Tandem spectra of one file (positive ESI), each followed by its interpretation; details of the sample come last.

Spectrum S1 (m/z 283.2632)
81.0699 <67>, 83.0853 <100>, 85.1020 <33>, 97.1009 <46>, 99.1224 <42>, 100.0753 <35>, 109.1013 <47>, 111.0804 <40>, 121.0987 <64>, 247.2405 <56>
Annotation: The ion is C18H35O2+. Some main peaks are unassigned, so the spectrum may be mixed. RT = 409 s

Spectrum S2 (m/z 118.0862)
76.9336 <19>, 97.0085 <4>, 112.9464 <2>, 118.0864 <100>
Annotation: The ion is C5H12NO2+. RT = 409 s

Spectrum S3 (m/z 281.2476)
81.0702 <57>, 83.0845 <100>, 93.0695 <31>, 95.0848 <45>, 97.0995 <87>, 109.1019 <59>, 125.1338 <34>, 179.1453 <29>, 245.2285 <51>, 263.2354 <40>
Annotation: The ion is C18H33O2+. This scan alone may not settle the call. RT = 410 s

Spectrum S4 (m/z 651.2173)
133.0670 <5>, 214.1413 <5>, 309.1774 <4>, 337.1036 <100> = C18H18NaO5+, 337.1740 <7>, 337.2049 <10>, 338.1064 <24>, 343.2022 <4> = C23H28NaO+, 649.4163 <4>, 649.4448 <5>
Annotation: Best ion formula, uncertain: C36H36NaO10+. This scan alone may not settle the call. (p = 0.78). RT = 410 s

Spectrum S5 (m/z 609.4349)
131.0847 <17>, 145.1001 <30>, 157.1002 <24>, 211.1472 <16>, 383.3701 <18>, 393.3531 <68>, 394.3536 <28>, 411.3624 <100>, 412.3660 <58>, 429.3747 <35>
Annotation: Best ion formula, uncertain: C35H61O8+. RT = 416 s

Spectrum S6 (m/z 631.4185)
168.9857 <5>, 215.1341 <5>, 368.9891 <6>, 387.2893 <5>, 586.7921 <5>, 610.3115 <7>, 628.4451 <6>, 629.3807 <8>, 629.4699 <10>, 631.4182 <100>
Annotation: The ion is C35H60NaO8+. This ion alone may not settle the call. RT = 417 s

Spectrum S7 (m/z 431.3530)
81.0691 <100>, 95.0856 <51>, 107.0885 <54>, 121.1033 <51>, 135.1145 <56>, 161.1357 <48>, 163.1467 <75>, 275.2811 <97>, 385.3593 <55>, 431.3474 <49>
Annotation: Best ion formula, uncertain: C28H47O3+. Some main peaks are unassigned, so the spectrum may be mixed. RT = 420 s

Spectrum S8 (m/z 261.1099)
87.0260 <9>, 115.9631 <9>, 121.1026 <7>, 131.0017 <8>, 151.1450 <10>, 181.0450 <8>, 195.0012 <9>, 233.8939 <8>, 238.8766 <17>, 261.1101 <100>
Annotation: Best ion formula, uncertain: C13H18NaO4+. This scan alone may not settle the call. RT = 421 s

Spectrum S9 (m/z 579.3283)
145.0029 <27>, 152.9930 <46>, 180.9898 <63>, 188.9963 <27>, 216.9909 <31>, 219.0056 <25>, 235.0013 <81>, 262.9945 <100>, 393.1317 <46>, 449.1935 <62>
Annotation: Best ion formula, uncertain: C28H52O10P+. RT = 422 s

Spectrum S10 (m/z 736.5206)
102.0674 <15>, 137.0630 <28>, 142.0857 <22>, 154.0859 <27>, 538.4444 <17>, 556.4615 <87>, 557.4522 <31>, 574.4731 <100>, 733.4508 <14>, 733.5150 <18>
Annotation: By mass alone: 154.0859 C8H12NO2+, 142.0857 C7H12NO2+. RT = 424 s

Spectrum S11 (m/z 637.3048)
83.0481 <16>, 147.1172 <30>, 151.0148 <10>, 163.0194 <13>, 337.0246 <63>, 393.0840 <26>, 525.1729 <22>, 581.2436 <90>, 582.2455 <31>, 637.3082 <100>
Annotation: Not annotated. RT = 426 s

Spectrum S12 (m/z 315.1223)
75.0456 <15>, 79.0554 <4>, 105.0325 <19> = C7H5O+, 139.9814 <4>, 149.0602 <100> = C9H9O2+, 150.0598 <6>, 177.1643 <4>, 181.0155 <4>, 261.0398 <4>, 313.2662 <4>
Annotation: Tentatively Diethylene glycol dibenzoate, O=C(OCCOCCOC(=O)c1ccccc1)c1ccccc1 or a related isomer (C18H18O5, [M+H]+). This scan alone may not settle the call. (p = 0.54). RT = 428 s.
Structure candidates for C18H18O5 [M+H]+, most likely first: Diethylene glycol dibenzoate, O=C(OCCOCCOC(=O)c1ccccc1)c1ccccc1 (0.39); not listed (0.61)

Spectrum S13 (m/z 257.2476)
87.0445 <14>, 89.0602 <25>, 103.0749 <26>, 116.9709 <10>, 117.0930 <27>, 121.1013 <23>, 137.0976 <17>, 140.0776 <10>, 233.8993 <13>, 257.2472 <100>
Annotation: The ion is C16H33O2+. May be an in-source fragment. RT = 430 s

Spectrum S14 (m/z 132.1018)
86.0960 <100> = C5H12N+ loss of CH2O2, 87.0984 <11>, 88.0030 <8>, 100.0172 <9>, 112.9423 <9>, 114.0917 <8> = C6H12NO+ loss of H2O, 115.9650 <32>, 116.9726 <16>, 125.9566 <9>, 132.1021 <51> = precursor
Annotation: Tentatively Leucine, CC(C)CC(N)C(=O)O or a related isomer (C6H13NO2, [M+H]+). Likely class: Carboxylic acids and derivatives. (p = 0.51). RT = 431 s.
Structure candidates for C6H13NO2 [M+H]+, most likely first: Leucine, CC(C)CC(N)C(=O)O (0.51); Isoleucine, CCC(C)C(N)C(=O)O (0.06); not listed (0.43)

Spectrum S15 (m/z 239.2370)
83.0854 <65> = C6H11+, 85.1004 <86> = C6H13+, 86.1053 <15>, 95.0857 <100> = C7H11+, 96.0884 <17>, 97.1006 <16> = C7H13+, 105.0349 <17>, 109.1010 <40> = C8H13+, 115.9624 <13>, 163.0735 <25>
Annotation: C16H31O+; most likely C16H32O2 as [M+H-H2O]+. No structure assigned. This scan alone may not settle the call. (p = 0.89). RT = 432 s.
Structure candidates for C16H32O2 [M+H-H2O]+, most likely first: Palmitic acid, CCCCCCCCCCCCCCCC(=O)O (0.30); 1-hydroxyhexadecan-4-one, CCCCCCCCCCCCC(=O)CCCO (0.04); not listed (0.66)

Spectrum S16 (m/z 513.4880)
81.0691 <29> = C6H9+, 83.0858 <23> = C6H11+, 85.1004 <31> = C6H13+, 95.0850 <46> = C7H11+, 97.1013 <13> = C7H13+, 109.1009 <24> = C8H13+, 239.2371 <63> = C16H31O+, 257.2480 <100>, 258.2517 <21>, 275.2599 <35>
Annotation: The ion is C32H65O4+. (p = 1.00). RT = 432 s

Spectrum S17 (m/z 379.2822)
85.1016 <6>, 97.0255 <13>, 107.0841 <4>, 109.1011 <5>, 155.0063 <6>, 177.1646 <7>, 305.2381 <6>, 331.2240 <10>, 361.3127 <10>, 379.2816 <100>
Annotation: Best ion formula, uncertain: C21H40NaO4+. RT = 434 s

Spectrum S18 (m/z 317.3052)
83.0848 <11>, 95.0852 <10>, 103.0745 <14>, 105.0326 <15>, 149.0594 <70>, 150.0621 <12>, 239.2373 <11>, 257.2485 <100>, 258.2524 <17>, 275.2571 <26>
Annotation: The ion is C19H41O3+. This scan alone may not settle the call. RT = 435 s

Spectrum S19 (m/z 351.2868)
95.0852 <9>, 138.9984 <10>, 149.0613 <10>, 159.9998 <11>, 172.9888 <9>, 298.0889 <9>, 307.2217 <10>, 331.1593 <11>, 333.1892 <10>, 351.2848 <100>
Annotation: The ion is C20H40NaO3+. This ion alone may not settle the call. RT = 438 s

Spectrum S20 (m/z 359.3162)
83.0861 <26> = C6H11+, 85.1011 <52> = C6H13+, 95.0857 <31> = C7H11+, 97.1010 <25> = C7H13+, 109.1023 <44>, 111.1171 <20> = C8H15+, 123.1165 <30> = C9H15+, 137.1329 <20> = C10H17+, 267.2659 <29>, 341.3043 <100> = C21H41O3+ loss of H2O
Annotation: Likely the lipid MG 18:0 (C21H42O4, [M+H]+). (p = 0.75). RT = 440 s

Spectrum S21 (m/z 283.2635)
83.0853 <86> = C6H11+, 85.1017 <54> = C6H13+, 95.0854 <55> = C7H11+, 97.1008 <71> = C7H13+, 121.1011 <58> = C9H13+, 135.1166 <55> = C10H15+, 139.1113 <63> = C9H15O+, 163.1485 <63>, 247.2430 <100>, 265.2540 <57>
Annotation: The ion is C18H35O2+. (p = 1.00). RT = 441 s

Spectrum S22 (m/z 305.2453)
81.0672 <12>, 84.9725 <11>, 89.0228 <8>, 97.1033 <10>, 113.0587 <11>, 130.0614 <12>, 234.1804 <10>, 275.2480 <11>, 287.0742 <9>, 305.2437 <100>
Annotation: The ion is C18H34NaO2+. This ion alone may not settle the call. RT = 442 s

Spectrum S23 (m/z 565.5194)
83.0852 <17> = C6H11+, 97.1006 <13> = C7H13+, 121.1009 <12> = C9H13+, 135.1162 <13> = C10H15+, 149.1319 <11> = C11H17+, 247.2419 <29> = C18H31+, 265.2532 <100>, 266.2560 <18>, 283.2631 <21> = C18H35O2+, 529.4976 <18> = C36H65O2+ loss of 2 H2O
Annotation: The ion is C36H69O4+. Likely class: Fatty Acyls. (p = 1.00). RT = 442 s

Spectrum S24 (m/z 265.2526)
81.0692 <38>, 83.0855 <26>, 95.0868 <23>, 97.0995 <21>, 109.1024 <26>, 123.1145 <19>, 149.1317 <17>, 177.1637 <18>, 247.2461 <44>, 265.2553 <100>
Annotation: By mass alone: 149.1317 C11H17+, 83.0855 C6H11+, 81.0692 C6H9+. RT = 442 s

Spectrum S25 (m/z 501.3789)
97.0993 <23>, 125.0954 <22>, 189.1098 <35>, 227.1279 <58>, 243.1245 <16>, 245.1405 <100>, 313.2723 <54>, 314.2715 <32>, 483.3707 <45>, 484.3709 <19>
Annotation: The ion is C28H53O7+. This scan alone may not settle the call. RT = 445 s

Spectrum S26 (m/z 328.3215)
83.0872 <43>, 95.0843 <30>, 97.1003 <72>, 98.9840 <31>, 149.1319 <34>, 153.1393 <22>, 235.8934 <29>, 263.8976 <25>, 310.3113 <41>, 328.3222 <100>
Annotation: The ion is C20H42NO2+. Some main peaks are unassigned, so the spectrum may be mixed. RT = 449 s

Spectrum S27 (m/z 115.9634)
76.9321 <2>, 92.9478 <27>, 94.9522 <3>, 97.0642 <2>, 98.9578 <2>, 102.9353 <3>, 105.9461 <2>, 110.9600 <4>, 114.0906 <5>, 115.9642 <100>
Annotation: Reads as inorganic or metal-containing ion. (p = 0.80). RT = 451 s

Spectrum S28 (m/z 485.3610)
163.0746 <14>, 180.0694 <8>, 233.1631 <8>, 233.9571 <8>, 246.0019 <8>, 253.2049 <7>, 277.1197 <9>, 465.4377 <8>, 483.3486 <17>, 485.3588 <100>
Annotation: The ion is C29H50NaO4+. This ion alone may not settle the call. RT = 452 s

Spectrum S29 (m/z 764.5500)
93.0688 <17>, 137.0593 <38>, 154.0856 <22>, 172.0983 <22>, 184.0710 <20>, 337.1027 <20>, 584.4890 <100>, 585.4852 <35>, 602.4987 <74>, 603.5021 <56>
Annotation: By mass alone: 154.0856 C8H12NO2+. RT = 460 s

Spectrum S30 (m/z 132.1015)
79.9965 <8>, 84.9452 <8>, 86.0961 <100> = C5H12N+ loss of CH2O2, 98.0013 <9>, 100.0118 <9>, 101.0121 <11>, 111.0217 <8>, 115.9631 <10>, 116.9722 <14>, 132.1010 <15> = precursor
Annotation: C6H14NO2+; most likely C6H13NO2 as [M+H]+. No structure assigned. Likely class: Carboxylic acids and derivatives. This scan alone may not settle the call. (p = 0.93). RT = 461 s.
Structure candidates for C6H13NO2 [M+H]+, most likely first: Leucine, CC(C)CC(N)C(=O)O (0.47); Isoleucine, CCC(C)C(N)C(=O)O (0.06); not listed (0.47)

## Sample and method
Species: Homo sapiens
MS platform: maXis
Preparation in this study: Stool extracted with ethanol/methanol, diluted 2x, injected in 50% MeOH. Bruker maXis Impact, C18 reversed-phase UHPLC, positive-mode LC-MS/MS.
Clinical group: born by C-section
Extract: 90% EtOH
Treatment: antibiotic use within <1 month
Material: stool
Title: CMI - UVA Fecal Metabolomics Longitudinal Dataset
Keywords: CMI, GNPS, Fecal, Metabolomics
